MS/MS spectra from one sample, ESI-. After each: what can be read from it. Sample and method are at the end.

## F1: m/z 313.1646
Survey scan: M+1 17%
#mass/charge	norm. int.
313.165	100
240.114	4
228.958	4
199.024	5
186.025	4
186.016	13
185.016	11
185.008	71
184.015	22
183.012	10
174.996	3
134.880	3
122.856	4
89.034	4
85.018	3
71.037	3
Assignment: Best ion formula, uncertain: C17H27O3S-. What was isolated is the M+2 isotope of that ion. Retention 658 s. Collision energy 35.

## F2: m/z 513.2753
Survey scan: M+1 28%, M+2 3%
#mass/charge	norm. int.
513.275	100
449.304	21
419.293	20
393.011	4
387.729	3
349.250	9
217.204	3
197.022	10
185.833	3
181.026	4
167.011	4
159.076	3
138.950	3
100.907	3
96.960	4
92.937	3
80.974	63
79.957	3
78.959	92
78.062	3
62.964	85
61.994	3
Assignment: Formula candidates: C23H47O8P2- (score 0.86, explains 70%). If C23H47O8P2-: fragments: 419.293 C22H44O5P-, 349.250 C18H38O4P-, 181.026 C5H10O5P-, 167.011 C4H8O5P-, 80.974 H2O3P-, 78.959 O3P-. Retention 658 s. Collision energy 35.

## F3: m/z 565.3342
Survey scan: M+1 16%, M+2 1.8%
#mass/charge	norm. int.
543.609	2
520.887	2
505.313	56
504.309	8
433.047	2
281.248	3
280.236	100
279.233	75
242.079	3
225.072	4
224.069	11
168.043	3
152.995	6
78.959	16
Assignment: The ion is C27H51NO9P-. What was isolated is the M+1 isotope of that ion. Retention 659 s. Collision energy 35.

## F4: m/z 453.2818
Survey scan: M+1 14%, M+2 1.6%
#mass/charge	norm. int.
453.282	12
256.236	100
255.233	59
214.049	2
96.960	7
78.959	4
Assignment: The ion is C21H43NO7P-. What was isolated is the M+1 isotope of that ion. Retention 660 s. Collision energy 35.

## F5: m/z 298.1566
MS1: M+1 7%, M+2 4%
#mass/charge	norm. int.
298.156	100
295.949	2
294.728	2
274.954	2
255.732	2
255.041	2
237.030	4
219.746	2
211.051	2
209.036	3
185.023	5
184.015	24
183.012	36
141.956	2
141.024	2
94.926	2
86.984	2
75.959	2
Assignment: Likely formula C16H26O3S ([M-H]-, ion C16H25O3S-). Class: Benzene and substituted derivatives. What was isolated is the M+1 isotope of that ion. Confidence 0.93. Retention 660 s. Collision energy 35.

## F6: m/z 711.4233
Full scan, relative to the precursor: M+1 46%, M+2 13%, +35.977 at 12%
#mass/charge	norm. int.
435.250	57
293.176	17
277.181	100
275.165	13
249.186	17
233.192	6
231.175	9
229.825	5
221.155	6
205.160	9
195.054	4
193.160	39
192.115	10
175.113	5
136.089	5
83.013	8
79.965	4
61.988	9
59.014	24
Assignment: Likely formula C40H60N2O9 ([M-H]-, ion C40H59N2O9-). Class: Carboxylic acids and derivatives. This scan alone may not settle the call. Confidence 0.82. Retention 660 s. Collision energy 35.
Chance of each structure for C40H60N2O9 [M-H]-: 0.10 CC(C)(C)c1cc(CCC(=O)OCCNC(=O)C(=O)NCCOC(=O)CCc2cc(C(C)(C)C)c(O)c(C(C)(C)C)c2O)cc(C(C)(C)C)c1O (in silico); 0.06 CC(C)(C)c1cc(CCC(=O)OCCNC(=O)C(=O)NCCOC(=O)CCc2cc(C(C)(C)C)c(O)c(C(C)(C)CO)c2)cc(C(C)(C)C)c1O (in silico); 0.84 something else
Peak assignments: 435.250: C23H35N2O6-; 277.181: C17H25O3-; 275.165: C17H23O3-; 249.186: C16H25O2-; 231.175: C16H23O-; 221.155: C14H21O2-; 205.160: C14H21O-; 193.160: C13H21O-; 192.115: C12H16O2-•; 175.113: C12H15O-; 83.013: C4H3O2-; 59.014: C2H3O2-

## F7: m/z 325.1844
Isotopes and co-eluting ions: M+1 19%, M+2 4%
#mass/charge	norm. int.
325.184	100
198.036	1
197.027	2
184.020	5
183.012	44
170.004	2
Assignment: Tentatively 4-dodecan-6-ylbenzenesulfonic acid, CCCCCCC(CCCCC)c1ccc(S(=O)(=O)O)cc1 or a related isomer (C18H30O3S, [M-H]-). Confidence 0.52. Retention 661 s. Collision energy 35.
Chance of each structure for C18H30O3S [M-H]-: 0.30 4-dodecan-3-ylbenzenesulfonic acid, CCCCCCCCCC(CC)c1ccc(S(=O)(=O)O)cc1; 0.09 4-dodecan-2-ylbenzenesulfonic acid, CCCCCCCCCCC(C)c1ccc(S(=O)(=O)O)cc1; 0.03 4-dodecan-6-ylbenzenesulfonic acid, CCCCCCC(CCCCC)c1ccc(S(=O)(=O)O)cc1; 0.03 4-(4,6,8-trimethylnonan-3-yl)benzenesulfonic acid, CCC(c1ccc(S(=O)(=O)O)cc1)C(C)CC(C)CC(C)C; 0.55 something else
Peak assignments: 325.184: C18H29O3S- (precursor); 197.027: C9H9O3S-; 184.020: C8H8O3S-•; 183.012: C8H7O3S-

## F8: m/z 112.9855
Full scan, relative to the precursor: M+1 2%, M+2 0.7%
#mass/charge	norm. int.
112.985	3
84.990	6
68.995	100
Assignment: [M-H]- of C2HF3O2, probably Trifluoroacetic acid, O=C(O)C(F)(F)F. Confidence 0.72. Retention 661 s. Collision energy 35.
Chance of each structure for C2HF3O2 [M-H]-: 0.72 Trifluoroacetic acid, O=C(O)C(F)(F)F; 0.28 something else
Peak assignments: 112.985: C2F3O2- (precursor); 84.990: CF3O-; 68.995: CF3-

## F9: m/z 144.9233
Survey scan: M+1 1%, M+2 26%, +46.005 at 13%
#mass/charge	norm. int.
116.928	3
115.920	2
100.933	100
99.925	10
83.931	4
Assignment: Reads as inorganic or metal-containing ion. Confidence 0.80. Retention 662 s. Collision energy 35.

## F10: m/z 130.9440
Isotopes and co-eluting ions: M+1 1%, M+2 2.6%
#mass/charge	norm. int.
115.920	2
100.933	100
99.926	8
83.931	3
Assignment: Reads as inorganic or metal-containing ion. Confidence 0.80. Retention 662 s. Collision energy 35.

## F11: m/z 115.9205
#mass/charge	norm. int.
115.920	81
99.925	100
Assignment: Reads as inorganic or metal-containing ion. Confidence 0.65. Retention 663 s. Collision energy 35.

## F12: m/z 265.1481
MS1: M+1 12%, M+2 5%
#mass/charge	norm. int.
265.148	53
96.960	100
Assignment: Likely Dodecyl sulfate, CCCCCCCCCCCCOS(=O)(=O)O or a close isomer (C12H26O4S, [M-H]-). Confidence 0.79. Retention 663 s. Collision energy 35.
Chance of each structure for C12H26O4S [M-H]-: 0.79 Dodecyl sulfate, CCCCCCCCCCCCOS(=O)(=O)O; 0.21 something else
Peak assignments: 265.148: C12H25O4S- (precursor); 96.960: HO4S-

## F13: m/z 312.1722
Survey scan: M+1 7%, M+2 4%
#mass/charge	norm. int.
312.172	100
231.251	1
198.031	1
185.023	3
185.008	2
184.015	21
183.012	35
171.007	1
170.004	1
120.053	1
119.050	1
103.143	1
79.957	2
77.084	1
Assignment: Likely formula C17H28O3S ([M-H]-, ion C17H27O3S-). What was isolated is the M+1 isotope of that ion. Confidence 0.93. Retention 663 s. Collision energy 35.

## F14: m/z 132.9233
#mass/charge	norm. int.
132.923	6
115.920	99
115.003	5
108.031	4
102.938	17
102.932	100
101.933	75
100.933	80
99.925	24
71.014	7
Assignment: Reads as inorganic or metal-containing ion. Confidence 0.80. Retention 663 s. Collision energy 35.

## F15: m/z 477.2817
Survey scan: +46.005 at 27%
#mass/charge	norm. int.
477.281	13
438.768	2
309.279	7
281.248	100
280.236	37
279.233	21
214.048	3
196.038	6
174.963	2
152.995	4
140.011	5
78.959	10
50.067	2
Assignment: Probably LPE 18:2, C23H44NO7P, as [M-H]-. What was isolated is the M+1 isotope of that ion. Confidence 0.90. Retention 664 s. Collision energy 35.

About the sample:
Source: Homo sapiens
Instrument: Thermo Fusion Tribrid Orbitrap
Study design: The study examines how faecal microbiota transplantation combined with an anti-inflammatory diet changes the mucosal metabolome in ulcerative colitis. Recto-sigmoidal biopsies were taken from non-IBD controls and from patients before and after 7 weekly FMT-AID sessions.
Clinical group: ulcerative colitis
Material: colon biopsy
Treatment: before FMT-AID
Sample: sample source: Biopsy; factor: Pre-FMT
Data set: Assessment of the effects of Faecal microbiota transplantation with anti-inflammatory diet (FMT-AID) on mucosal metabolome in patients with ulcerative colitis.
